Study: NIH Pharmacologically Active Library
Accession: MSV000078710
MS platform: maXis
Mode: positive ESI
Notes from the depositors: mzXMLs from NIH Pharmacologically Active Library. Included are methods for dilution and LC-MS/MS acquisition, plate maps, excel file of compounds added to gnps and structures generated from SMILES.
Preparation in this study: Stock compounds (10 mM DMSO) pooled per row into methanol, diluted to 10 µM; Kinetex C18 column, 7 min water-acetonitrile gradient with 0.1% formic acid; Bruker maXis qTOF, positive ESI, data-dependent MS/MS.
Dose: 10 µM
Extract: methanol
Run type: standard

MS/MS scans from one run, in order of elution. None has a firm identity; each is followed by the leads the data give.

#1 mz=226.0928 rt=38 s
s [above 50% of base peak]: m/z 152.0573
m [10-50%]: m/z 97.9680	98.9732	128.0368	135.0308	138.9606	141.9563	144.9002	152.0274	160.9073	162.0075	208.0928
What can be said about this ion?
[M+H]+ of C8H11N5O3; best candidate, uncertain: Acyclovir, Nc1nc(O)c2ncn(COCCO)c2n1. Some main peaks are unassigned, so the spectrum may be mixed.

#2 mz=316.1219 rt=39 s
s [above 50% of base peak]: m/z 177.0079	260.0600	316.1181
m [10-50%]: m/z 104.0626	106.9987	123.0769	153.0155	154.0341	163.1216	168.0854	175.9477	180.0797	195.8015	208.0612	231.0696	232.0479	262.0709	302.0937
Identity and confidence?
[M+H]+ of C17H18ClN3O; best candidate, uncertain: Bumetrizole, Cc1cc(-n2nc3ccc(Cl)cc3n2)c(O)c(C(C)(C)C)c1. Confidence 0.61.
Ranked candidates for C17H18ClN3O [M+H]+: Bumetrizole, Cc1cc(-n2nc3ccc(Cl)cc3n2)c(O)c(C(C)(C)C)c1, p=61%; none of these, p=39%
Fragment ions: m/z 316.1181 C17H19ClN3O+ (precursor); m/z 262.0709 C13H13ClN3O+ loss of C4H6; m/z 260.0600 C13H11ClN3O+ loss of C4H8; m/z 231.0696 C13H12ClN2+ loss of C4H7NO; m/z 208.0612 C10H11ClN3+; m/z 180.0797 C13H10N+; m/z 163.1216 C10H15N2+; m/z 106.9987 C2H4ClN2O+

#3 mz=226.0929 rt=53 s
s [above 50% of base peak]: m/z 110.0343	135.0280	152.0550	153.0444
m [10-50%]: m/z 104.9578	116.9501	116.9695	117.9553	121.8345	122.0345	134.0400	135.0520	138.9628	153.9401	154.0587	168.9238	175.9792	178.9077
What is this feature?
Likely Acyclovir, Nc1nc(O)c2ncn(COCCO)c2n1 (C8H11N5O3, [M+H]+). Some main peaks are unassigned, so the spectrum may be mixed.

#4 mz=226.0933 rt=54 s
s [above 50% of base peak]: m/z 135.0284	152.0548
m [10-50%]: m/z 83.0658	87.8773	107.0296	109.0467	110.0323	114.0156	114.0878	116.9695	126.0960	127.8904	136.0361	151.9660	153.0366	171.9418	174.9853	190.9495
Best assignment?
[M+H]+ of C8H11N5O3; best candidate, uncertain: Acyclovir, Nc1nc(O)c2ncn(COCCO)c2n1. Some main peaks are unassigned, so the spectrum may be mixed.

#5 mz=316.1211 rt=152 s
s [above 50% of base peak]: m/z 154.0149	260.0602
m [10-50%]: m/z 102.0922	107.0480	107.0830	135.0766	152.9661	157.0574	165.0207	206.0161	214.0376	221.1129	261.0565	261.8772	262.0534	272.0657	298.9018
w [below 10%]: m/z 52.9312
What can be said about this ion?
Likely Bumetrizole, Cc1cc(-n2nc3ccc(Cl)cc3n2)c(O)c(C(C)(C)C)c1 (C17H18ClN3O, [M+H]+). Some main peaks are unassigned, so the spectrum may be mixed.

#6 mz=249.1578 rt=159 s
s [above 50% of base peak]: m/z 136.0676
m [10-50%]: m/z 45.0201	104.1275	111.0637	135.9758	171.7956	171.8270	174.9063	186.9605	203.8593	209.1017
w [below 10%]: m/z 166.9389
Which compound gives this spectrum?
Composition C12H22N2NaO2+; not identified further. Another ion of the same compound would help confirm this. Some main peaks are unassigned, so the spectrum may be mixed.

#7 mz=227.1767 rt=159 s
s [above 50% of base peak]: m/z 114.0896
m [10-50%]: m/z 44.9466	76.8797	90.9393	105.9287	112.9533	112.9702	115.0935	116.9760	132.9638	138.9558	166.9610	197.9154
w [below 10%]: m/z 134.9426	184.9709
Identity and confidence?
Composition C12H23N2O2+; not identified further. A better scan would help confirm this. Some main peaks are unassigned, so the spectrum may be mixed.

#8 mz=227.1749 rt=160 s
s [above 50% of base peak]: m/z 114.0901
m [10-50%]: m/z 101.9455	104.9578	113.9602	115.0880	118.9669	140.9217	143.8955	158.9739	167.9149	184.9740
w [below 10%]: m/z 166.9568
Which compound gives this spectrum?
Composition C12H23N2O2+; not identified further. A better scan would help confirm this. Some main peaks are unassigned, so the spectrum may be mixed.

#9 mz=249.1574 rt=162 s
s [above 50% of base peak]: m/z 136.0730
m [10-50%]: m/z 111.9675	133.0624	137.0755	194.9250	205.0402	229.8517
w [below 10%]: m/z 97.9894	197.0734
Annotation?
Composition C12H22N2NaO2+; not identified further. A better scan would help confirm this. Confidence 0.93.
Fragment ions: m/z 136.0730 C6H11NNaO+; m/z 133.0624 C7H10NaO+

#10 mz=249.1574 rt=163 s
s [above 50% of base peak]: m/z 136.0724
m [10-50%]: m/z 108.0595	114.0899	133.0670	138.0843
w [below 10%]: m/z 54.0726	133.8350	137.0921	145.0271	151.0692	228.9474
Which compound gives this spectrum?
Composition C12H22N2NaO2+; not identified further. A better scan would help confirm this. Confidence 0.93.
Fragment ions: m/z 137.0921 C7H14NaO+; m/z 136.0724 C6H11NNaO+; m/z 114.0899 C6H12NO+

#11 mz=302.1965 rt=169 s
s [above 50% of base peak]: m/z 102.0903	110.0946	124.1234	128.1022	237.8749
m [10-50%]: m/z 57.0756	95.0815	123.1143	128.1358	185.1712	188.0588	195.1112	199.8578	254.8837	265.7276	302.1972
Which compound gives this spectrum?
Composition C15H28NO5+; not identified further. A better scan would help confirm this. Some main peaks are unassigned, so the spectrum may be mixed.

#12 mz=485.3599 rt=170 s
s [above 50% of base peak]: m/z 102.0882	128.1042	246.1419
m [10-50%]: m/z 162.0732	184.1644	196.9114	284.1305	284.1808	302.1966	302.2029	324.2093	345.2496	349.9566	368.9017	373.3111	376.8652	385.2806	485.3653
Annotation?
Composition C26H49N2O6+; not identified further. A better scan would help confirm this. Some main peaks are unassigned, so the spectrum may be mixed.

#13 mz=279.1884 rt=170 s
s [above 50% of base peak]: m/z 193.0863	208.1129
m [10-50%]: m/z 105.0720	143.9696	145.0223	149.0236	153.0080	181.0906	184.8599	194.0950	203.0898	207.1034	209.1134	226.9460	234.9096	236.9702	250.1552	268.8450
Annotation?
[M+H]+ of C19H22N2; best candidate, uncertain: triprolidine, Cc1ccc(C(=CCN2CCCC2)c2ccccn2)cc1. Some main peaks are unassigned, so the spectrum may be mixed.

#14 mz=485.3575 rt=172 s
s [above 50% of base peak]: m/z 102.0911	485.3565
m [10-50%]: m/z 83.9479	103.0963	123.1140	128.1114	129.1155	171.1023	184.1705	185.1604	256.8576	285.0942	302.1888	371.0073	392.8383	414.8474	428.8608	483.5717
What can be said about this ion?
Composition C26H49N2O6+; not identified further. A better scan would help confirm this. Some main peaks are unassigned, so the spectrum may be mixed.

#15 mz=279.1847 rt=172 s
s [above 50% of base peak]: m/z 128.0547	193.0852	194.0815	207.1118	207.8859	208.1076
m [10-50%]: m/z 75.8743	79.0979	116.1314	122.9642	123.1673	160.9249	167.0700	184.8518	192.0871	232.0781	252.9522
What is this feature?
Ion formula probably C19H23N2+. Some main peaks are unassigned, so the spectrum may be mixed.
